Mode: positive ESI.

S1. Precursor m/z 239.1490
strong (>30%): 89.0598 [C4H9O2+ (piece *CCOCCO)] 133.0860 [C6H13O3+ (piece *CCOCCOCCO)]
medium (5-30%): 84.9607 95.0862 [C7H11+] 194.9467 195.1250 216.0576 217.9627 239.1521
weak (<5%): 81.0704 [C6H9+] 134.0908
Call: Likely pentaethylene glycol, OCCOCCOCCOCCOCCO (C10H22O6, [M+H]+). Class: Organooxygen compounds. Elutes at 59 s.
Structure candidates for C10H22O6 [M+H]+, most likely first: pentaethylene glycol, OCCOCCOCCOCCOCCO 75%; not listed 25%

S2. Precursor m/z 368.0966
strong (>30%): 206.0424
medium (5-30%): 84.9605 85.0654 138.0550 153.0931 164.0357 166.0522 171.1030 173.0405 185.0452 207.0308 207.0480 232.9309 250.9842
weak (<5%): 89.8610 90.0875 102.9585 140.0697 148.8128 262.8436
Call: Fragments with one fitting formula: 138.0550 C7H8NO2+, 85.0654 C5H9O+. No confident formula. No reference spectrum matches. Elutes at 63 s.

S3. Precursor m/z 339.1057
strong (>30%): 177.0522 [C8H10NaO3+] 339.1053 [C14H20NaO8+ (precursor)]
medium (5-30%): 141.0018 178.0574 207.0794
weak (<5%): 141.0925 323.1283
Call: Likely formula C14H20O8 ([M+Na]+, ion C14H20NaO8+). This scan alone may not settle the call. Elutes at 64 s.
Structure candidates for C14H20O8 [M+Na]+, most likely first: CC(C)=C1OC(C)=C(OC2OC(CO)C(O)C(O)C2O)C1=O 10%; not listed 90%

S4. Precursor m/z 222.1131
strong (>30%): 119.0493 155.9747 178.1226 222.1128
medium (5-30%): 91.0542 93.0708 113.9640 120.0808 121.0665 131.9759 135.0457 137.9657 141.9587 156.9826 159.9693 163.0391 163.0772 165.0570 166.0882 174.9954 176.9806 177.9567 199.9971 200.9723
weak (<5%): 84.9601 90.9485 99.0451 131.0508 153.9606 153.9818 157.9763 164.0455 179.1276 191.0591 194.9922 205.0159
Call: The ion is C12H16NO3+. Elutes at 59 s.

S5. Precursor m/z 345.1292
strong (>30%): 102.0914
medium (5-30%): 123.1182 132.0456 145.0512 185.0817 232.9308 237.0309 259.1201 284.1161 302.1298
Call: Fragments with one fitting formula: 145.0512 C7H5N4+, 102.0914 C5H12NO+. No confident formula. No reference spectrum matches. Elutes at 65 s.

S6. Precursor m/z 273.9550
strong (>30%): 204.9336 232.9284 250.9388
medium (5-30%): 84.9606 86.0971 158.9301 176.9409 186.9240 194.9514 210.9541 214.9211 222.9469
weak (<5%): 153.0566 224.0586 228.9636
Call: Reads as inorganic or metal-containing ion. Elutes at 60 s.

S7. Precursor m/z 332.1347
strong (>30%): 85.0285 [C4H5O2+] 153.0547 [C8H9O3+]
medium (5-30%): 97.0295 [C5H5O2+] 109.0293 [C6H5O2+] 123.0454 125.0610 127.0389 [C6H7O3+] 135.0453 137.0607 [C8H9O2+] 145.0514 [C9H7NO+•] 154.0594 155.0715 169.0517 [C11H7NO+•] 308.9019
weak (<5%): 84.9607
Call: Likely formula C14H21NO8 ([M+H]+, ion C14H22NO8+). This scan alone may not settle the call. Elutes at 68 s.

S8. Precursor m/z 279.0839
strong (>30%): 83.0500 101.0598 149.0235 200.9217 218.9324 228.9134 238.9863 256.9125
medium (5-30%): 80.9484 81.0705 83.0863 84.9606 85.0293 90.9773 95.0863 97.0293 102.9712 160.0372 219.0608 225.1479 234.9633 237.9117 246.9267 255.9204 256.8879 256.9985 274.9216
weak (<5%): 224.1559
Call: Fragments with one fitting formula: 101.0598 C5H9O2+, 81.0705 C6H9+. No confident formula. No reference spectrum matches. Elutes at 68 s.

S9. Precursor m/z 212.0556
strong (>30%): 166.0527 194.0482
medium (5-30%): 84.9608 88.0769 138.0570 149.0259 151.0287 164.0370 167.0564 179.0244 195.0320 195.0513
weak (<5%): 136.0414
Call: The ion is C9H10NO5+. This scan alone may not settle the call. Elutes at 67 s.

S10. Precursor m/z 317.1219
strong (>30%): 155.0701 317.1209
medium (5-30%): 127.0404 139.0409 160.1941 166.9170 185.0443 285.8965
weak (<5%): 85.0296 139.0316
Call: Losses from the precursor: C6H10O5 to 155.0701. Fragments with one fitting formula: 155.0701 C8H11O3+. No confident formula. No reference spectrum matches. Elutes at 57 s.

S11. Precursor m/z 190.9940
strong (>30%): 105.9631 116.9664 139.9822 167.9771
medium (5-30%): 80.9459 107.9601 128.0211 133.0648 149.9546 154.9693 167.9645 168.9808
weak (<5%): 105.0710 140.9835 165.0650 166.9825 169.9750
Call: Reads as inorganic or metal-containing ion. Elutes at 57 s.

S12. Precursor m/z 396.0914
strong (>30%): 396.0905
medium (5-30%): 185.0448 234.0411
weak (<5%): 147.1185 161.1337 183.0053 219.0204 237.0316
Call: The ion is C15H19NNaO10+. This scan alone may not settle the call. Elutes at 62 s.

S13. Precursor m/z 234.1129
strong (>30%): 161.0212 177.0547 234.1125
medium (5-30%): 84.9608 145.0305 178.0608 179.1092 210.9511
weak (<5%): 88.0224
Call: The ion is C13H16NO3+. This scan alone may not settle the call. Elutes at 58 s.

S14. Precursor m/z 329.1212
strong (>30%): 167.0680 [C7H12NaO3+] 169.0496 [C8H9O4+] 329.1204 [C13H22NaO8+ (precursor)]
medium (5-30%): 93.0345 [C6H5O+] 111.0442 [C6H7O2+] 125.0600 [C7H9O2+] 132.0458 151.0409 168.0732 185.0449 [C8H9O5+] 261.0596
Call: Likely formula C13H22O8 ([M+Na]+, ion C13H22NaO8+). Elutes at 62 s.

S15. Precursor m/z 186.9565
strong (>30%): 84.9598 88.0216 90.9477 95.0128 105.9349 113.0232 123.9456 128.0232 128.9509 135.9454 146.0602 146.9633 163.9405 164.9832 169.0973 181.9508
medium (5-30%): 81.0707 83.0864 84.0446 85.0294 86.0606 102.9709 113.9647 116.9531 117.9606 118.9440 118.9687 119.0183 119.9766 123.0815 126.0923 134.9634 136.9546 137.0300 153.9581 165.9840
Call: Reads as inorganic or metal-containing ion. Elutes at 57 s.

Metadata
Species: Zea mays
Mass spectrometer: Q-Exactive
Preparation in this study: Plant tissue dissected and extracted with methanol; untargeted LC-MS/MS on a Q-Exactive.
Material: corn plant tissue
Treatment: untreated control
Extract: methanol
Title: Corn-Bacillus Interaction V
